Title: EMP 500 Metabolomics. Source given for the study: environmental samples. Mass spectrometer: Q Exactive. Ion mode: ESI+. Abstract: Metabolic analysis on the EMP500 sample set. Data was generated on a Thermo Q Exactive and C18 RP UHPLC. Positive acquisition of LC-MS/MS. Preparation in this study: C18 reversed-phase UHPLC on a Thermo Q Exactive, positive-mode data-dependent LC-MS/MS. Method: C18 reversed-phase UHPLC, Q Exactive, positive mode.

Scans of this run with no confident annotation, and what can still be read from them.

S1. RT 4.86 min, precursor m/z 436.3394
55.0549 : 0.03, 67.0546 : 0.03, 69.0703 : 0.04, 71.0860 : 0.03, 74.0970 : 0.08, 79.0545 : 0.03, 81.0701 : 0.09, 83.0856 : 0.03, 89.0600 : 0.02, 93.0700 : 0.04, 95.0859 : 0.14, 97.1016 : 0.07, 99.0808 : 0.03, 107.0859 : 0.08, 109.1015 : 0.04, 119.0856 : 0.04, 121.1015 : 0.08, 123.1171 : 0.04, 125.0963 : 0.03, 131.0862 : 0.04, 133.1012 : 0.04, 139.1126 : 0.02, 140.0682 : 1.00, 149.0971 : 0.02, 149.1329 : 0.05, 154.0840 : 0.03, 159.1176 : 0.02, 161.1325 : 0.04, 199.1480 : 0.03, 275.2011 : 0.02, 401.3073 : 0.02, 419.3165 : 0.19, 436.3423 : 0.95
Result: Tentative formulas, best first: C24H47NNaO4+, score 0.13. Fragments with one fitting formula: 121.1015 C9H13+, 107.0859 C8H11+, 97.1016 C7H13+, 95.0859 C7H11+, 81.0701 C6H9+, 74.0970 C4H12N+.

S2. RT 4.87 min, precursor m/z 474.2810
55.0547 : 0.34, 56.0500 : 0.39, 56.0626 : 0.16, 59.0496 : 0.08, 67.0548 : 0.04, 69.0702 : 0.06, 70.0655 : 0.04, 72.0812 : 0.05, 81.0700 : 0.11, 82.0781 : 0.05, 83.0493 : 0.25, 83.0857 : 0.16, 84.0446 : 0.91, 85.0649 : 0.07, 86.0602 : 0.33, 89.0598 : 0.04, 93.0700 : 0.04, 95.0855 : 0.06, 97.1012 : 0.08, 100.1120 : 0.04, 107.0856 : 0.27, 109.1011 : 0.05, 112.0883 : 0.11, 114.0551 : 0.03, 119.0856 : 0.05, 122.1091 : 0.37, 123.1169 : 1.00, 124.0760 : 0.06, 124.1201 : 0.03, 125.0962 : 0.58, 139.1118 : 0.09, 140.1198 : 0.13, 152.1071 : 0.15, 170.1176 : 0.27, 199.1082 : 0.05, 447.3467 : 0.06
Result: Ion C22H40N3O8+, likely [M+NH4]+ of C22H36N2O8; structure open. This ion alone may not settle the call.
Annotated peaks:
- 199.1082: C9H15N2O3+
- 170.1176: C9H16NO2+
- 152.1071: C9H14NO+
- 139.1118: C9H15O+
- 125.0962: C8H13O+
- 124.0760: C7H10NO+
- 123.1169: C9H15+
- 119.0856: C9H11+
- 109.1011: C8H13+
- 107.0856: C8H11+
- 97.1012: C7H13+
- 95.0855: C7H11+
- 86.0602: C4H8NO+
- 85.0649: C5H9O+
- 84.0446: C4H6NO+
- 83.0857: C6H11+
- 83.0493: C5H7O+
- 81.0700: C6H9+
- 72.0812: C4H10N+
- 69.0702: C5H9+
- 59.0496: C3H7O+
- 56.0500: C3H6N+
- 55.0547: C4H7+

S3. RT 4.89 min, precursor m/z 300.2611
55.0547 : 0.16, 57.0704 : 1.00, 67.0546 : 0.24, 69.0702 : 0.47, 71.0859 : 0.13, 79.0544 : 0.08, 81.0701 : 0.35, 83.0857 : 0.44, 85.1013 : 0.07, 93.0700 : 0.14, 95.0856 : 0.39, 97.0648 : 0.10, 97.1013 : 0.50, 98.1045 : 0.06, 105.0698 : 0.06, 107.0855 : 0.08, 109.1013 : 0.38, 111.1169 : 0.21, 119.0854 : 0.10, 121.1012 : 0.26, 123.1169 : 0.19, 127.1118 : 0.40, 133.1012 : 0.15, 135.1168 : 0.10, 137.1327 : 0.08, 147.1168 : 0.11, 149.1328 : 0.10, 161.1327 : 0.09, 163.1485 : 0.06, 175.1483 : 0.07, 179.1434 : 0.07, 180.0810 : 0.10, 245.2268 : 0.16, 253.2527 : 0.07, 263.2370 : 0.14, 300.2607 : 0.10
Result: Ion C18H35O3+, likely [M+H]+ of C18H34O3; structure open. Class: Fatty Acyls. The selected precursor is its M+1 isotope peak.

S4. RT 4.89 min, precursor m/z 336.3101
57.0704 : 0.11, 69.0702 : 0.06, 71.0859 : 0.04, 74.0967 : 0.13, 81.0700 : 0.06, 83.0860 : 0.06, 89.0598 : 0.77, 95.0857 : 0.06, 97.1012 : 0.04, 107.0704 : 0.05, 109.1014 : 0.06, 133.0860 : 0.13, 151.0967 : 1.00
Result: [M+NH4]+ of C18H38O4; probably Triethylene Glycol Monododecyl Ether, CCCCCCCCCCCCOCCOCCOCCO or a near isomer. Class: Organooxygen compounds.
Annotated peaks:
- 151.0967: C6H15O4+
- 109.1014: C8H13+
- 107.0704: C4H11O3+
- 95.0857: C7H11+
- 83.0860: C6H11+
- 81.0700: C6H9+
- 69.0702: C5H9+
- 57.0704: C4H9+
Candidates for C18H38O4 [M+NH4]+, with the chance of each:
- 0.50 Triethylene Glycol Monododecyl Ether, CCCCCCCCCCCCOCCOCCOCCO
- 0.50 none of these

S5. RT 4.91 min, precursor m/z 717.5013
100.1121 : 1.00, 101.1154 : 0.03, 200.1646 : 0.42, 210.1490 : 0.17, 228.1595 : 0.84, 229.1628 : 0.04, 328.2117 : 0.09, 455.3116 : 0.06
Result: Best ion formula, uncertain: C36H69N4O10+. This ion alone may not settle the call.
Annotated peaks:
- 455.3116: C24H43N2O6+
- 328.2117: C17H30NO5+
- 228.1595: C12H22NO3+
- 210.1490: C12H20NO2+
- 200.1646: C11H22NO2+
- 100.1121: C6H14N+

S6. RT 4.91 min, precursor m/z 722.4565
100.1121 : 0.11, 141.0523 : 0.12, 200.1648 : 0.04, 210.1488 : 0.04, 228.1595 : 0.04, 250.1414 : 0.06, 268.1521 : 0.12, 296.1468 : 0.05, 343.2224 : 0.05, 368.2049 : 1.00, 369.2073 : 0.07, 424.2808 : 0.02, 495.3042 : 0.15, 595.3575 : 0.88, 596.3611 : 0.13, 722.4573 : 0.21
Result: Best ion formula, uncertain: C36H65N3NaO10+.
Annotated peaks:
- 722.4573: C36H65N3NaO10+ precursor
- 343.2224: C17H31N2O5+
- 268.1521: C12H23NNaO4+
- 250.1414: C12H21NNaO3+
- 210.1488: C12H20NO2+
- 141.0523: C5H10NaO3+
- 100.1121: C6H14N+

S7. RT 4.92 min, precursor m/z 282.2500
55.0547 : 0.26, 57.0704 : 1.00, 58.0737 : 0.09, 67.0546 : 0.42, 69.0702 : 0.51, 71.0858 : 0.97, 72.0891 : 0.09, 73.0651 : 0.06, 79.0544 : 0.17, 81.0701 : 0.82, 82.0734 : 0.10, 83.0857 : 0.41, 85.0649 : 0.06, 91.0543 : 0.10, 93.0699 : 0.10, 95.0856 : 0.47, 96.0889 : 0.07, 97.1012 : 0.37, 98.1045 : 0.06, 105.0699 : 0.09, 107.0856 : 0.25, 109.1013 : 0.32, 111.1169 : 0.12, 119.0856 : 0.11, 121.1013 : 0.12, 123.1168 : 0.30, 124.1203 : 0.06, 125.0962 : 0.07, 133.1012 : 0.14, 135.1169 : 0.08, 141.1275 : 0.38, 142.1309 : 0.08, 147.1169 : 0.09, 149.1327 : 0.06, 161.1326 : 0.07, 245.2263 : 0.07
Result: Best ion formula, uncertain: C18H33O2+. The selected precursor is its M+1 isotope peak.

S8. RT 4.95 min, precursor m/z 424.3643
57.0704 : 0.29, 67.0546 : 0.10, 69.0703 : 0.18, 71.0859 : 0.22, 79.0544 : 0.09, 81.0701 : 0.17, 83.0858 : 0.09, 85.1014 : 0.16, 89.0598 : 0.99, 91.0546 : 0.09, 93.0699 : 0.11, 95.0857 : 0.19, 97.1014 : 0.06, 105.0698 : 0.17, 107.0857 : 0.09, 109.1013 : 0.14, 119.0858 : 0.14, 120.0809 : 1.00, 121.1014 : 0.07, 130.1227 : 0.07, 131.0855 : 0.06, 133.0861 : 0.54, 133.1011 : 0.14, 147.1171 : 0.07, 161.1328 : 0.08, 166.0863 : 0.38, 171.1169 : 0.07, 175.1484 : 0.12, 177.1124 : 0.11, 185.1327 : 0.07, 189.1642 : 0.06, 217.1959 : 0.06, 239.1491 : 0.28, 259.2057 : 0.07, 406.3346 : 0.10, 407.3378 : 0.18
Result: The ion is C22H50NO6+. This scan alone may not settle the call.
Annotated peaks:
- 407.3378: C22H47O6+ (loss of NH3)
- 239.1491: C10H23O6+
- 217.1959: C16H25+
- 189.1642: C14H21+
- 185.1327: C14H17+
- 175.1484: C13H19+
- 171.1169: C13H15+
- 161.1328: C12H17+
- 147.1171: C11H15+
- 133.1011: C10H13+
- 131.0855: C10H11+
- 121.1014: C9H13+
- 119.0858: C9H11+
- 109.1013: C8H13+
- 107.0857: C8H11+
- 105.0698: C8H9+
- 97.1014: C7H13+
- 95.0857: C7H11+
- 93.0699: C7H9+
- 91.0546: C7H7+
- 85.1014: C6H13+
- 83.0858: C6H11+
- 81.0701: C6H9+
- 79.0544: C6H7+
- 71.0859: C5H11+
- 69.0703: C5H9+
- 67.0546: C5H7+
- 57.0704: C4H9+

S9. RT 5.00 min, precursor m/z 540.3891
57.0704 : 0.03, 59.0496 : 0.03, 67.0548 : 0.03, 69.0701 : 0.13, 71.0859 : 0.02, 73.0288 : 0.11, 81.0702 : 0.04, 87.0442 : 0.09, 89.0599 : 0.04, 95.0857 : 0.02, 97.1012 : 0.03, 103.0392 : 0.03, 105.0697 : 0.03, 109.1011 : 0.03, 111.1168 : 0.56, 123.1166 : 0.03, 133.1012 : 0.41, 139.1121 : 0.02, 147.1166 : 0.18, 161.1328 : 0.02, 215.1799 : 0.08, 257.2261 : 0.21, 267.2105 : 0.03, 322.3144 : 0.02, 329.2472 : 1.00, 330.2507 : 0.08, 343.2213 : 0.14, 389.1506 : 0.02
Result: Ion C30H54NO7+, likely [M+NH4]+ of C30H50O7; structure open. Class: Prenol lipids.
Annotated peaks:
- 257.2261: C19H29+
- 215.1799: C16H23+
- 147.1166: C11H15+
- 133.1012: C10H13+
- 111.1168: C8H15+
- 87.0442: C4H7O2+
- 73.0288: C3H5O2+
- 69.0701: C5H9+
Candidates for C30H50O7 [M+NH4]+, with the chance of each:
- 0.48 CC(C)C1=CC2=CCC3C(C)(C(=O)OCCOCCOCCOCCOCCO)CCCC3(C)C2CC1
- 0.52 none of these

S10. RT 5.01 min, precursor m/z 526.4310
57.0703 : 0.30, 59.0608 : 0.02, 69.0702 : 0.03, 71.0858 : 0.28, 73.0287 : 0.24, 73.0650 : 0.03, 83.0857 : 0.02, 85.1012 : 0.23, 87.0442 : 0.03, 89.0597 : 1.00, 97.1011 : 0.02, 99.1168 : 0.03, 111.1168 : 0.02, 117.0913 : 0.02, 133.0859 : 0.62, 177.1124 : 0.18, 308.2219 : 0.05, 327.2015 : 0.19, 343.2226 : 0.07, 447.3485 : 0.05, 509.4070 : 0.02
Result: [M+NH4]+ of C27H56O8; a weak lead is CCCCCCCCCCCCCOCCOCCOCCOCCOCCOCCOCCO or something close to it.
Annotated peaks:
- 327.2015: C14H31O8+
- 85.1012: C6H13+
- 73.0287: C3H5O2+
- 71.0858: C5H11+
- 57.0703: C4H9+
Candidates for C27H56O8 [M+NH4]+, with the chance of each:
- 0.69 CCCCCCCCCCCCCOCCOCCOCCOCCOCCOCCOCCO
- 0.04 CC(C)CCCCCCCCCCOCCOCCOCCOCCOCCOCCOCCO
- 0.27 none of these

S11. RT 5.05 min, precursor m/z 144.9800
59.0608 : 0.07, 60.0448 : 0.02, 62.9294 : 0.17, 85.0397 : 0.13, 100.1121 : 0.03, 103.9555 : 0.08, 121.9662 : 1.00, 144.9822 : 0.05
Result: Likely inorganic or metal-containing ion. This scan alone may not settle the call.

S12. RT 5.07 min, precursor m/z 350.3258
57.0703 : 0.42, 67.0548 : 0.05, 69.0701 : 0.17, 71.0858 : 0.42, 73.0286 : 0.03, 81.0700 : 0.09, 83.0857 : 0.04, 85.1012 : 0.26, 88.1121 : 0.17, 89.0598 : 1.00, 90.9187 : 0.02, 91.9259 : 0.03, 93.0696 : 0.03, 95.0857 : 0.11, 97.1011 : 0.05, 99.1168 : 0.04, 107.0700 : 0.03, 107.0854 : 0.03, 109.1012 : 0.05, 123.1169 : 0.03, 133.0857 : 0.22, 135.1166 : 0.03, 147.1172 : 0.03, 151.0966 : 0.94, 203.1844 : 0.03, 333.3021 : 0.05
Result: [M+NH4]+ of C19H40O4; a weak lead is 2-[2-(2-tridecoxyethoxy)ethoxy]ethanol, CCCCCCCCCCCCCOCCOCCOCCO or something close to it.
Annotated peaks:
- 151.0966: C6H15O4+
- 109.1012: C8H13+
- 97.1011: C7H13+
- 95.0857: C7H11+
- 85.1012: C6H13+
- 81.0700: C6H9+
- 71.0858: C5H11+
- 69.0701: C5H9+
- 67.0548: C5H7+
- 57.0703: C4H9+
Candidates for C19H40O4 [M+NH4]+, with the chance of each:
- 0.56 2-[2-(2-tridecoxyethoxy)ethoxy]ethanol, CCCCCCCCCCCCCOCCOCCOCCO
- 0.07 2-[2-[2-(11-methyldodecoxy)ethoxy]ethoxy]ethanol, CC(C)CCCCCCCCCCOCCOCCOCCO
- 0.37 none of these

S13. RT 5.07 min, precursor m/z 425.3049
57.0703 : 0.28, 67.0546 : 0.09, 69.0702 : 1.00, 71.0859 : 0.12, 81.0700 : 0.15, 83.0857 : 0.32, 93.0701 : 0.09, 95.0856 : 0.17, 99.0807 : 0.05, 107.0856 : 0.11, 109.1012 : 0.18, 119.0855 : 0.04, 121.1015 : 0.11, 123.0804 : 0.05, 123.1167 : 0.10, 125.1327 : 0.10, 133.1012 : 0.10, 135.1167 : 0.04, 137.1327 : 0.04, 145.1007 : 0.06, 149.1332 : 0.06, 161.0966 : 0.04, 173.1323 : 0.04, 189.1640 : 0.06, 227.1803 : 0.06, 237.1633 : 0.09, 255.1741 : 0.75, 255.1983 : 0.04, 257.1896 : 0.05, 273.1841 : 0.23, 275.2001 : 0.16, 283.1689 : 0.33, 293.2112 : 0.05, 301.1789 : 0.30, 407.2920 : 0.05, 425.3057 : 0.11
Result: The ion is C28H41O3+. This scan alone may not settle the call.
Annotated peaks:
- 425.3057: C28H41O3+ precursor
- 301.1789: C19H25O3+
- 293.2112: C18H29O3+
- 283.1689: C19H23O2+
- 275.2001: C18H27O2+
- 273.1841: C18H25O2+
- 257.1896: C18H25O+
- 255.1741: C18H23O+
- 237.1633: C18H21+
- 227.1803: C17H23+
- 189.1640: C14H21+
- 149.1332: C11H17+
- 145.1007: C11H13+
- 137.1327: C10H17+
- 135.1167: C10H15+
- 133.1012: C10H13+
- 125.1327: C9H17+
- 123.1167: C9H15+
- 123.0804: C8H11O+
- 121.1015: C9H13+
- 119.0855: C9H11+
- 109.1012: C8H13+
- 107.0856: C8H11+
- 99.0807: C6H11O+
- 95.0856: C7H11+
- 93.0701: C7H9+
- 83.0857: C6H11+
- 81.0700: C6H9+
- 71.0859: C5H11+
- 69.0702: C5H9+
- 67.0546: C5H7+
- 57.0703: C4H9+

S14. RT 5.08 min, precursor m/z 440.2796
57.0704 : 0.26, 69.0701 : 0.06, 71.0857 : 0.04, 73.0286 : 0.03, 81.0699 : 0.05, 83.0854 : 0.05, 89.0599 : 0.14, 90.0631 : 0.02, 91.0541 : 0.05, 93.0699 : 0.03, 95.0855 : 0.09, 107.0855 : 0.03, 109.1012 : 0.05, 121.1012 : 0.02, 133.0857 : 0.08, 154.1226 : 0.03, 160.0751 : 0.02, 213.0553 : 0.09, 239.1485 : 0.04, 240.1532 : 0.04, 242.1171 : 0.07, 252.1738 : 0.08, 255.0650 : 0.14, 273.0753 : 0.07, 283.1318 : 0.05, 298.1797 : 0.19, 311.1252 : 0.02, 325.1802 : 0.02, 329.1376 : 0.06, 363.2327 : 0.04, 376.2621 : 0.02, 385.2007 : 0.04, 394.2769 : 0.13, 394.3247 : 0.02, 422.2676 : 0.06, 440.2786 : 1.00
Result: Best ion formula, uncertain: C27H38NO4+.
Annotated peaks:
- 440.2786: C27H38NO4+ precursor
- 422.2676: C27H36NO3+ (loss of H2O)
- 376.2621: C26H34NO+ (loss of CH2O2 + H2O)
- 363.2327: C25H31O2+ (loss of C2H7NO2)
- 325.1802: C21H25O3+
- 298.1797: C19H24NO2+
- 283.1318: C18H19O3+
- 255.0650: C15H11O4+
- 252.1738: C18H22N+
- 242.1171: C15H16NO2+
- 213.0553: C13H9O3+
- 160.0751: C10H10NO+
- 154.1226: C9H16NO+
- 121.1012: C9H13+
- 109.1012: C8H13+
- 107.0855: C8H11+
- 95.0855: C7H11+
- 93.0699: C7H9+
- 91.0541: C7H7+
- 83.0854: C6H11+
- 81.0699: C6H9+
- 73.0286: C3H5O2+
- 71.0857: C5H11+
- 69.0701: C5H9+
- 57.0704: C4H9+

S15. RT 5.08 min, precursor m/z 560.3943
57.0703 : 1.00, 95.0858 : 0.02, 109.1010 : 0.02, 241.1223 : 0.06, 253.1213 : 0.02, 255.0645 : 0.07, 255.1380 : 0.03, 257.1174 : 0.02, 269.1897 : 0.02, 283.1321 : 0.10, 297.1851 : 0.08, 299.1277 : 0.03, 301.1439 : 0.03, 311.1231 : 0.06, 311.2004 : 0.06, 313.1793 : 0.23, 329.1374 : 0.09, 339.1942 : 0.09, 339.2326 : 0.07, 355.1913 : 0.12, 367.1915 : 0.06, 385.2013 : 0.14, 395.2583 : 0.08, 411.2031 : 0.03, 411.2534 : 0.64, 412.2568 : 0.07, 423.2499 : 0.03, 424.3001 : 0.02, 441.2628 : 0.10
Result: Best ion formula, uncertain: C33H54NO6+.
Annotated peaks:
- 339.2326: C23H31O2+
- 313.1793: C20H25O3+
- 311.2004: C21H27O2+
- 297.1851: C20H25O2+
- 283.1321: C18H19O3+
- 255.0645: C15H11O4+
- 241.1223: C16H17O2+
- 57.0703: C4H9+

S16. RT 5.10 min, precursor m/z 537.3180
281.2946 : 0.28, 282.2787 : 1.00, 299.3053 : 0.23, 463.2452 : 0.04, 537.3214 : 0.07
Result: Best ion formula, uncertain: C31H46NaO6+. This ion alone may not settle the call. Some main peaks are unassigned, so the spectrum may be mixed.
